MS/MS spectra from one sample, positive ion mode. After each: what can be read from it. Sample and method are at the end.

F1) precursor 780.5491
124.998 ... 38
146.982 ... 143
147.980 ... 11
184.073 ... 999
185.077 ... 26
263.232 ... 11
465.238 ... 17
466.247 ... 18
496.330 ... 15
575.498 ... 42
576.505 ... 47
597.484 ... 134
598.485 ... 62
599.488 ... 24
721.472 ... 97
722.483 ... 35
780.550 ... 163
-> Best ion formula, uncertain: C42H80NNaO8P+. Class: Glycerophospholipids. RT 814 s.
Annotated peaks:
  780.550 C42H80NNaO8P+ precursor
  721.472 C39H71NaO8P+
  146.982 C2H5NaO4P+

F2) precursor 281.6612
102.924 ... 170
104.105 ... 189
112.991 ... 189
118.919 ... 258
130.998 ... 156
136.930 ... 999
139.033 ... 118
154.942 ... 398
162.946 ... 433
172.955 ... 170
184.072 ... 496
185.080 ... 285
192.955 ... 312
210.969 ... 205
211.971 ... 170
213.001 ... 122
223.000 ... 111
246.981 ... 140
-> Likely inorganic or metal-containing ion. A better scan would help confirm this. RT 565 s.

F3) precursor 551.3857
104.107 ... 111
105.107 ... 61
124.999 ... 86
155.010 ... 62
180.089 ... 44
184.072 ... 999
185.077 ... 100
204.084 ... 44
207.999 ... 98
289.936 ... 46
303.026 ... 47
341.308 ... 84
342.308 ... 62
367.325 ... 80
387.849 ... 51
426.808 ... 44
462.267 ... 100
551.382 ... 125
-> Likely the lipid LPC 20:1 (C28H56NO7P, [M+H]+). The selected precursor is its M+1 isotope peak. RT 579 s.

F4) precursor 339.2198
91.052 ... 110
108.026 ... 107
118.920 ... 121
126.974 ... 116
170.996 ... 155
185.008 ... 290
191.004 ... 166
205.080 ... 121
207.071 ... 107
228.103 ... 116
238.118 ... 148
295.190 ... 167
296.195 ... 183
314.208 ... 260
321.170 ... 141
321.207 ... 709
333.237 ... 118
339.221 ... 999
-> Neutral losses: H2O to 321.207. Formula: undetermined. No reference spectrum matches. RT 689 s.

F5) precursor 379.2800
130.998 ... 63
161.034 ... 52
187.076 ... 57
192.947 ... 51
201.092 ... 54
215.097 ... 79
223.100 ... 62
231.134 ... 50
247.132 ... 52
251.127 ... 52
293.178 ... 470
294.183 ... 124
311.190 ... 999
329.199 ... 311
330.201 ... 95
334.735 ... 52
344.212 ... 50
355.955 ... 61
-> Best ion formula, uncertain: C23H39O4+. A better scan would help confirm this. Much of the strong signal is not assigned to this ion. RT 644 s.

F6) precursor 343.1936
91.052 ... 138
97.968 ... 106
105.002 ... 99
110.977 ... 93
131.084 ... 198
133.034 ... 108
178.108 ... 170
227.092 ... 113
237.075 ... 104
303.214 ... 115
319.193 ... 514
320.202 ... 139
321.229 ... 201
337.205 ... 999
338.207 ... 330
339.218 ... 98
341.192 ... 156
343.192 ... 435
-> Small ions: 131.084 C10H11+. Formula: undetermined. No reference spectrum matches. RT 657 s.

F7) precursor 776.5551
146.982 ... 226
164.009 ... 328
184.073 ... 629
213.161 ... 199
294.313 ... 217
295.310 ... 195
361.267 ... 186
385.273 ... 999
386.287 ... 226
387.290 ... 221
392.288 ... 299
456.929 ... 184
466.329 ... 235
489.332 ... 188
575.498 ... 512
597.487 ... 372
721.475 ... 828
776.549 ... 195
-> Best ion formula, uncertain: C45H79NO7P+. Class: Glycerophospholipids. RT 817 s.
Annotated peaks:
  776.549 C45H79NO7P+ precursor
  575.498 C37H67O4+
  489.332 C26H50O6P+
  392.288 C20H43NO4P+
  385.273 C25H37O3+
  294.313 C20H40N+
  213.161 C16H21+
  184.073 C5H15NO4P+
  164.009 C4H7NO4P+
  146.982 C4H4O4P+

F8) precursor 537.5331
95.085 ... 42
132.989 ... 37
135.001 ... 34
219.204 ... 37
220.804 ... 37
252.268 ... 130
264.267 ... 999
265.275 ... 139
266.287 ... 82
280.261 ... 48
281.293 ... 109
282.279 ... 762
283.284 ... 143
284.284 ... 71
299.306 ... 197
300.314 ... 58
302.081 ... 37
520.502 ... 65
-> Best ion formula, uncertain: C34H69N2O2+. RT 838 s.
Annotated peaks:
  520.502 C34H66NO2+
  282.279 C18H36NO+
  281.293 C18H37N2+
  280.261 C18H34NO+
  264.267 C18H34N+
  252.268 C17H34N+
  95.085 C7H11+
Chance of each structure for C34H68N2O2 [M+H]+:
  N-[2-(hexadecanoylamino)ethyl]hexadecanamide, CCCCCCCCCCCCCCCC(=O)NCCNC(=O)CCCCCCCCCCCCCCC: 33%
  N-(2-aminoethyl)-N-hexadecanoylhexadecanamide, CCCCCCCCCCCCCCCC(=O)N(CCN)C(=O)CCCCCCCCCCCCCCC: 4%
  none of these: 63%

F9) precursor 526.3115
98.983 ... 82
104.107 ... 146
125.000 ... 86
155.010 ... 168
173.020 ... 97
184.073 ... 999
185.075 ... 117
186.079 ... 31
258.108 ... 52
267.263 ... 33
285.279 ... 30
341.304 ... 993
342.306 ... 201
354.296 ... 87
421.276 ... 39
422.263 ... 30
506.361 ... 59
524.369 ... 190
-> Tentatively the lipid LPS 18:0 (C24H48NO9P, [M+H]+). RT 583 s.
Annotated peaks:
  354.296 C21H40NO3+
  341.304 C21H41O3+
  258.108 C8H21NO6P+
  184.073 C5H15NO4P+
  173.020 C3H10O6P+
  155.010 C3H8O5P+
  125.000 C2H6O4P+
  104.107 C5H14NO+
  98.983 H4O4P+

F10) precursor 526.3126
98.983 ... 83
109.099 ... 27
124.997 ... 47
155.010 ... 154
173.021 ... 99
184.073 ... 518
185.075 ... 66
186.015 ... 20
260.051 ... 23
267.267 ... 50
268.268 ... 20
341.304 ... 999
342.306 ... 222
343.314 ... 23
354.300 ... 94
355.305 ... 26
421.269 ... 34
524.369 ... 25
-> Tentatively the lipid LPS 18:0 (C24H48NO9P, [M+H]+). RT 557 s.
Annotated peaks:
  354.300 C21H40NO3+
  341.304 C21H41O3+
  267.267 C18H35O+
  173.021 C3H10O6P+
  155.010 C3H8O5P+
  98.983 H4O4P+

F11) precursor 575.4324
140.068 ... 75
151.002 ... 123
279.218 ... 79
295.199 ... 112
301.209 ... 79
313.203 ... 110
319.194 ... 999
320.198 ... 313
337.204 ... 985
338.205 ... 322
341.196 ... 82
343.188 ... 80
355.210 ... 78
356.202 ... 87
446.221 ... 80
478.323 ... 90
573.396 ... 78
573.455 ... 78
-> Best ion formula, uncertain: C35H59O6+. A better scan would help confirm this. RT 673 s.

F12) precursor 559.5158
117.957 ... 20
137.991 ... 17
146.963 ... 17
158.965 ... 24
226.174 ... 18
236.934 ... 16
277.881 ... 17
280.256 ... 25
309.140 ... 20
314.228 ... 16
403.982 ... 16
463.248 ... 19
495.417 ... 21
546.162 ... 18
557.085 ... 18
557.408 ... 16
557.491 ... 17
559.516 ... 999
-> Ion formula C34H68N2NaO2+; adduct and structure open. Another ion of the same compound would help confirm this. RT 836 s.

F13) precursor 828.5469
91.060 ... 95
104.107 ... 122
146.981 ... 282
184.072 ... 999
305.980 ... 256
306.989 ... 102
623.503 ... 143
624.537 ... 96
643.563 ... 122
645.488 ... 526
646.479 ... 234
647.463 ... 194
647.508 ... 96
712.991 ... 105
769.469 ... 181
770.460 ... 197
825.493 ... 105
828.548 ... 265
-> Ion formula C46H80NNaO8P+; adduct and structure open. A better scan would help confirm this. RT 788 s.
Annotated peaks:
  828.548 C46H80NNaO8P+ precursor
  769.469 C43H71NaO8P+
  645.488 C43H65O4+
  146.981 C2H5NaO4P+
  104.107 C5H14NO+

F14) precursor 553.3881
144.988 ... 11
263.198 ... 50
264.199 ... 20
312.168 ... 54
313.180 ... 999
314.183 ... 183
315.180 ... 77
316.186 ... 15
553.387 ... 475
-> Ion C30H58NaO5S+, likely [M+Na]+ of C30H58O5S; structure open. RT 801 s.
Chance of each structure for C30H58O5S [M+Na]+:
  Didodecyl 3,3'-sulphinylbispropionate, CCCCCCCCCCCCOC(=O)CC[S+]([O-])CCC(=O)OCCCCCCCCCCCC: 37%
  none of these: 63%

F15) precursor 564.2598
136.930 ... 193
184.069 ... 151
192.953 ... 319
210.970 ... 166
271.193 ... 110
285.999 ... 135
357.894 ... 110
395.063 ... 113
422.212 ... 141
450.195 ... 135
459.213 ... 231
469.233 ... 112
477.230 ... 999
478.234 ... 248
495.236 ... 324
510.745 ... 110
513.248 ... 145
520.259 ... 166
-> Best ion formula, uncertain: C33H34N5O4+. RT 559 s.

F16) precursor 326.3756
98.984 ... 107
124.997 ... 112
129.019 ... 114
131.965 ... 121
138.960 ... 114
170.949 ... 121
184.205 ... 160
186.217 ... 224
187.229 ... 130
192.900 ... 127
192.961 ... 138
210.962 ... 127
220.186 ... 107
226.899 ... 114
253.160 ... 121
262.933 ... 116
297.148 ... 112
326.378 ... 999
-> Best ion formula, uncertain: C22H48N+. A better scan would help confirm this. Much of the strong signal is not assigned to this ion. RT 613 s.

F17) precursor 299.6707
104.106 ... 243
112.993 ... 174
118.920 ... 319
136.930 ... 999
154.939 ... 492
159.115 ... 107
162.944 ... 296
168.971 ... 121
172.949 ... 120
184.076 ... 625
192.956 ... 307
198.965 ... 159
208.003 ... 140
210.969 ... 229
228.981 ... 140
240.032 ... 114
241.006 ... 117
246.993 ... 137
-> Likely inorganic or metal-containing ion. RT 570 s.

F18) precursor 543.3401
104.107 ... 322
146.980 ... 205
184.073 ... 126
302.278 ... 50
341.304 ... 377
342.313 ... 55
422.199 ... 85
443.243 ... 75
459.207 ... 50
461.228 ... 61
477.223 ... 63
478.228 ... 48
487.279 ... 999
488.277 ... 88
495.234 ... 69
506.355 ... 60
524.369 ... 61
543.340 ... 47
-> Best ion formula, uncertain: C24H52N2O9P+. Another ion of the same compound would help confirm this. RT 572 s.
Annotated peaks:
  543.340 C24H52N2O9P+ precursor
  184.073 C5H15NO4P+
  146.980 C3HNO6+•
  104.107 C5H14NO+

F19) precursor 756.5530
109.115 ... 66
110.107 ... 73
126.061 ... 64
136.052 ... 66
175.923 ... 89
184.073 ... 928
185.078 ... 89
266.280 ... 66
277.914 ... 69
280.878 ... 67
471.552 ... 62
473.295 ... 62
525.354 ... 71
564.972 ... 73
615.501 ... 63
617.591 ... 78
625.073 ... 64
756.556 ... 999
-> Ion C42H79NO8P+, likely [M+H]+ of C42H78NO8P; structure open. RT 741 s.

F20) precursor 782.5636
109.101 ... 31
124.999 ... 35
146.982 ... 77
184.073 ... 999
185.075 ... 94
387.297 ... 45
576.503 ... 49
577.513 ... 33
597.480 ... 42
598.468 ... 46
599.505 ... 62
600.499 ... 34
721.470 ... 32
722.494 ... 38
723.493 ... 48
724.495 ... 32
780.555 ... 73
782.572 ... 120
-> Best ion formula, uncertain: C42H82NNaO8P+. RT 837 s.
Annotated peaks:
  723.493 C39H73NaO8P+
  146.982 C2H5NaO4P+

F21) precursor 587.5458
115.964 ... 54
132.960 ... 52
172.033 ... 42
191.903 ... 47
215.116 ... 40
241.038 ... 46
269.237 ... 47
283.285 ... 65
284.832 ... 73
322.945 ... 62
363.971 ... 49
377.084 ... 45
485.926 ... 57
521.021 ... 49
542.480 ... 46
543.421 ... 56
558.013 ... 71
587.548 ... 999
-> Ion formula C36H72N2NaO2+; adduct and structure open. Another ion of the same compound would help confirm this. RT 862 s.

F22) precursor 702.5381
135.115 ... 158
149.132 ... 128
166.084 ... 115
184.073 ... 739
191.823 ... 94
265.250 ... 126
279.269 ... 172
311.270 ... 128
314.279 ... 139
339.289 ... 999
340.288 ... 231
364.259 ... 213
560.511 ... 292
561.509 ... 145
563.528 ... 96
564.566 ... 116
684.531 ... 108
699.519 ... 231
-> Best ion formula, uncertain: C39H77NO7P+. RT 824 s.
Annotated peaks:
  684.531 C39H75NO6P+
  564.566 C37H74NO2+
  560.511 C33H71NO3P+
  311.270 C23H35+
  265.250 C18H33O+
  149.132 C11H17+
  135.115 C10H15+

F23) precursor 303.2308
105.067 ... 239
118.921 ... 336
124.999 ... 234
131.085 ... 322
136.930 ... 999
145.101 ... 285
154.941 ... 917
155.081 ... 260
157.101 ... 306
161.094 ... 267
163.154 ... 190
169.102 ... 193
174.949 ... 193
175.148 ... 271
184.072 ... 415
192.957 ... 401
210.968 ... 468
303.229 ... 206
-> Small ions: 157.101 C12H13+, 145.101 C11H13+, 131.085 C10H11+. Formula: undetermined. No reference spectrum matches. RT 556 s.

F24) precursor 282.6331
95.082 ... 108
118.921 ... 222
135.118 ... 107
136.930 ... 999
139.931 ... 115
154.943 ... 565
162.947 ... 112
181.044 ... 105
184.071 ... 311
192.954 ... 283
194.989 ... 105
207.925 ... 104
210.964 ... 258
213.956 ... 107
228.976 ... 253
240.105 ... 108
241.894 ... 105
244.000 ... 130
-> Likely inorganic or metal-containing ion. A better scan would help confirm this. RT 557 s.

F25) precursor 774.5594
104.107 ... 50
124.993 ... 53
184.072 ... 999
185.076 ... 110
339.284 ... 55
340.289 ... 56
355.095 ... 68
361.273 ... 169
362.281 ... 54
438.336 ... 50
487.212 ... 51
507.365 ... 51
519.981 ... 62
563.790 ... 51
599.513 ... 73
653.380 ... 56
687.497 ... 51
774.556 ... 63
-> Likely the lipid PC 34:2;O (C42H80NO9P, [M+H]+). RT 761 s.
Annotated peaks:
  774.556 C42H81NO9P+ precursor
  599.513 C36H72O4P+
  507.365 C30H51O6+
  361.273 C23H37O3+
  184.072 C5H15NO4P+
  104.107 C5H14NO+

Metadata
Organism or sample type: Mus musculus
Acquired on: maXis
Preparation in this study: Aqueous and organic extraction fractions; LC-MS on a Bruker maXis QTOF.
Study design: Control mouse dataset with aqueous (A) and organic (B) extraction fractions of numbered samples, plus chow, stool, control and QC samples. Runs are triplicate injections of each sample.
This injection: extract: aqueous
Dataset: Mouse dataset
Keywords: Mouse
